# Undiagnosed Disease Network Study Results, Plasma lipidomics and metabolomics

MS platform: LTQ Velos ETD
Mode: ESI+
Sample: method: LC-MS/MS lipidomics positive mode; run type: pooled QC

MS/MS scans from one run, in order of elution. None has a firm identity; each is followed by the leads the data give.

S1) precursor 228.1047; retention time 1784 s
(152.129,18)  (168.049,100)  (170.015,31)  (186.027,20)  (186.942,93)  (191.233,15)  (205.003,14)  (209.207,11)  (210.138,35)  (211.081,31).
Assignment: Tentative composition C11H18NO2S+. Much of the strong signal is not assigned to this ion.

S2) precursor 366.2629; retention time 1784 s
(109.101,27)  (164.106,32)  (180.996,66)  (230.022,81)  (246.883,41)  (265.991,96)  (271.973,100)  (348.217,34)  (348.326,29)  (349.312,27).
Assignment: Tentative composition C21H36NO4+.

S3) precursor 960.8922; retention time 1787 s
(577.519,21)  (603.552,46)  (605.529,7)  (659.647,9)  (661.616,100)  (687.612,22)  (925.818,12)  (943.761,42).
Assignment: Ion formula C61H118NO6+; adduct and structure open. A better scan would help confirm this.

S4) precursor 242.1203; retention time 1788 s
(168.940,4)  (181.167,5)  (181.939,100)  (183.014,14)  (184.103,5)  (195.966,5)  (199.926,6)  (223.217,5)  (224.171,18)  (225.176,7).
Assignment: Tentative composition C12H20NO2S+. A better scan would help confirm this. Much of the strong signal is not assigned to this ion.

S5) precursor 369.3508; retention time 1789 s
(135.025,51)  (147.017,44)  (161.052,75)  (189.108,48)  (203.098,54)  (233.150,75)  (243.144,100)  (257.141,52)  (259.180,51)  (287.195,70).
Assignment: Ion formula C27H45+; adduct and structure open. A better scan would help confirm this. Much of the strong signal is not assigned to this ion.

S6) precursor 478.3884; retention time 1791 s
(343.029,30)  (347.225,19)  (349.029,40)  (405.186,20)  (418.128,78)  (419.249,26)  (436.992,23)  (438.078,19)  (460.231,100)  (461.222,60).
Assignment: Tentative composition C29H52NO4+. Much of the strong signal is not assigned to this ion.

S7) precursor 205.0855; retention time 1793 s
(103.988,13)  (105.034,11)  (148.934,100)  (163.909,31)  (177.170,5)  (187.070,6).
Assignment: Ion formula C12H13O3+; adduct and structure open. A better scan would help confirm this. Much of the strong signal is not assigned to this ion.

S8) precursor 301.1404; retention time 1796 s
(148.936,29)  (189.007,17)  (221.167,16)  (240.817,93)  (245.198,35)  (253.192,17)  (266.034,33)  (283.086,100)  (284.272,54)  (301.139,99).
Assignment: Tentative composition C16H22NaO4+. A better scan would help confirm this. Much of the strong signal is not assigned to this ion.

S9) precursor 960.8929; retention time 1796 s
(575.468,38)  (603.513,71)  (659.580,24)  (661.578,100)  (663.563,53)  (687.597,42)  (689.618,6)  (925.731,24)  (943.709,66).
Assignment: Tentative composition C61H118NO6+. Much of the strong signal is not assigned to this ion.

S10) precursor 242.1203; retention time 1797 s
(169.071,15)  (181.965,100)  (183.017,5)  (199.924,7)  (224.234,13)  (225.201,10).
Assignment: Tentative composition C12H20NO2S+. A better scan would help confirm this. Much of the strong signal is not assigned to this ion.

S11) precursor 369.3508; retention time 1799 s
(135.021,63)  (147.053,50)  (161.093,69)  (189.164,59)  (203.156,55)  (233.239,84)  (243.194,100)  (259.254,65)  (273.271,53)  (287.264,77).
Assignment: Ion formula C27H45+; adduct and structure open. A better scan would help confirm this. Much of the strong signal is not assigned to this ion.

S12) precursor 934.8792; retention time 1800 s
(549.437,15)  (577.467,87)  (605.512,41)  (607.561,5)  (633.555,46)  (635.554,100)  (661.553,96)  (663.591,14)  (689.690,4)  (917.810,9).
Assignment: Tentative composition C59H116NO6+. Much of the strong signal is not assigned to this ion.

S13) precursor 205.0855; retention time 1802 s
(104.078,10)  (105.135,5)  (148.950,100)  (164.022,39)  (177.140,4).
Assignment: Tentative composition C12H13O3+. A better scan would help confirm this. Much of the strong signal is not assigned to this ion.

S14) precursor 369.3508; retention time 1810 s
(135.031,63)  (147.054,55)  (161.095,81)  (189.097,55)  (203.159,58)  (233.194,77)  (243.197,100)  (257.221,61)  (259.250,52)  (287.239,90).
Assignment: Ion formula C27H45+; adduct and structure open. A better scan would help confirm this. Much of the strong signal is not assigned to this ion.

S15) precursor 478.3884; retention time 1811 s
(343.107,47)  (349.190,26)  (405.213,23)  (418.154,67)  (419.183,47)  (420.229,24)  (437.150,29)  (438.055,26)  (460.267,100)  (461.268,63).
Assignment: Tentative composition C29H52NO4+. A better scan would help confirm this. Much of the strong signal is not assigned to this ion.

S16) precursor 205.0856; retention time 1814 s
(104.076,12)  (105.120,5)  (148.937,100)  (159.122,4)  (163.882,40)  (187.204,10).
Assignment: Tentative composition C12H13O3+. A better scan would help confirm this. Much of the strong signal is not assigned to this ion.

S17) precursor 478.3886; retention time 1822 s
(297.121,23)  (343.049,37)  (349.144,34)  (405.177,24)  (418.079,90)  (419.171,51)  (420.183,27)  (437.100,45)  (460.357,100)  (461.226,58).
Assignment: Tentative composition C29H52NO4+. Much of the strong signal is not assigned to this ion.

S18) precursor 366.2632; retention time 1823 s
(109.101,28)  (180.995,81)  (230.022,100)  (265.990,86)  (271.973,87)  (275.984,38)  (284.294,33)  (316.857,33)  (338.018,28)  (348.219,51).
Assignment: Tentative composition C21H36NO4+. A better scan would help confirm this.

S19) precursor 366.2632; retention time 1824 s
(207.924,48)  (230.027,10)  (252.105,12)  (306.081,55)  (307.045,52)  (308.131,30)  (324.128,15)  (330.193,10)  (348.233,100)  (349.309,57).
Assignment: Tentative composition C21H36NO4+. Much of the strong signal is not assigned to this ion.

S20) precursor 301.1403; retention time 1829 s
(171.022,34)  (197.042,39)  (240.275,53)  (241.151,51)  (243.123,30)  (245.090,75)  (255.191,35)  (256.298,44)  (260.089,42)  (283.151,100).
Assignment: Tentative composition C16H22NaO4+. A better scan would help confirm this. Much of the strong signal is not assigned to this ion.

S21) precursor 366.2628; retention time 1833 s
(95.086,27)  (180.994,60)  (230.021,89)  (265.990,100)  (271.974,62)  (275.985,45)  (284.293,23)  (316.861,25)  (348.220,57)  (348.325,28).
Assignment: Tentative composition C21H36NO4+. A better scan would help confirm this.

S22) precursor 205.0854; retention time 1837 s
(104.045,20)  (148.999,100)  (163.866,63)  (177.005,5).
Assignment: Tentative composition C12H13O3+. A better scan would help confirm this. Much of the strong signal is not assigned to this ion.

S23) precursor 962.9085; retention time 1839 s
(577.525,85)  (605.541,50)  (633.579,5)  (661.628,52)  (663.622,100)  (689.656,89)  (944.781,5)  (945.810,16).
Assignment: Ion formula C61H120NO6+; adduct and structure open. A better scan would help confirm this.

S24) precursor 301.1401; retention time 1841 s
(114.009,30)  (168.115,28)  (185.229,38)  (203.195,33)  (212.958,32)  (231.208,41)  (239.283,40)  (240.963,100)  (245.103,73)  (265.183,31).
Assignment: Tentative composition C16H22NaO4+. A better scan would help confirm this. Much of the strong signal is not assigned to this ion.

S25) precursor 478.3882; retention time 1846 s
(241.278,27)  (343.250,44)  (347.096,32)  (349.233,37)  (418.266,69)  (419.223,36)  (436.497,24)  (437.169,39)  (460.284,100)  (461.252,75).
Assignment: Tentative composition C29H52NO4+. Much of the strong signal is not assigned to this ion.

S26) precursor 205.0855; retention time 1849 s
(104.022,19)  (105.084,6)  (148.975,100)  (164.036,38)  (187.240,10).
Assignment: Tentative composition C12H13O3+. A better scan would help confirm this. Much of the strong signal is not assigned to this ion.

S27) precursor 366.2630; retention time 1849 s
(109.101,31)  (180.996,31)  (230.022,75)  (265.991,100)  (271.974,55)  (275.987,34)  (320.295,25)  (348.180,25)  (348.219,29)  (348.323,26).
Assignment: Tentative composition C21H36NO4+. A better scan would help confirm this.

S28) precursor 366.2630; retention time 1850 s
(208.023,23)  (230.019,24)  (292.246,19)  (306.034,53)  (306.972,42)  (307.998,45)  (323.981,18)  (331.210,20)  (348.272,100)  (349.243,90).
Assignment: Tentative composition C21H36NO4+. Much of the strong signal is not assigned to this ion.

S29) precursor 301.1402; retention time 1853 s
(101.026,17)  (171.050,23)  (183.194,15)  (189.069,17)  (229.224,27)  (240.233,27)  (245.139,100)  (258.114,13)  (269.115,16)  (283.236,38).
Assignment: Tentative composition C16H22NaO4+. A better scan would help confirm this. Much of the strong signal is not assigned to this ion.

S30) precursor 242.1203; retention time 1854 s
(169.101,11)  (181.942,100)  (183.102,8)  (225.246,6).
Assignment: Tentative composition C12H20NO2S+. A better scan would help confirm this. Much of the strong signal is not assigned to this ion.

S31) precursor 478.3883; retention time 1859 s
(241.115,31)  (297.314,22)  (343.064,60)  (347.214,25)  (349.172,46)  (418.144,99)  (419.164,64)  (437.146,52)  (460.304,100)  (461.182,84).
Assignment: Tentative composition C29H52NO4+. Much of the strong signal is not assigned to this ion.

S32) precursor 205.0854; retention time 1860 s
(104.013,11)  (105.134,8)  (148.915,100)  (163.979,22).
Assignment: Tentative composition C12H13O3+. A better scan would help confirm this. Much of the strong signal is not assigned to this ion.

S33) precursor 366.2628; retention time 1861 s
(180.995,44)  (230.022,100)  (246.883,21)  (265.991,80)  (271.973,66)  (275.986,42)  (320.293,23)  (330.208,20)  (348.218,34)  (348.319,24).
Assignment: Tentative composition C21H36NO4+. A better scan would help confirm this.

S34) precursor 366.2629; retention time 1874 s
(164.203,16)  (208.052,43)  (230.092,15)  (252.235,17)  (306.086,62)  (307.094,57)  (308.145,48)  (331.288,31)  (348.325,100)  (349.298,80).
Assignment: Tentative composition C21H36NO4+. Much of the strong signal is not assigned to this ion.
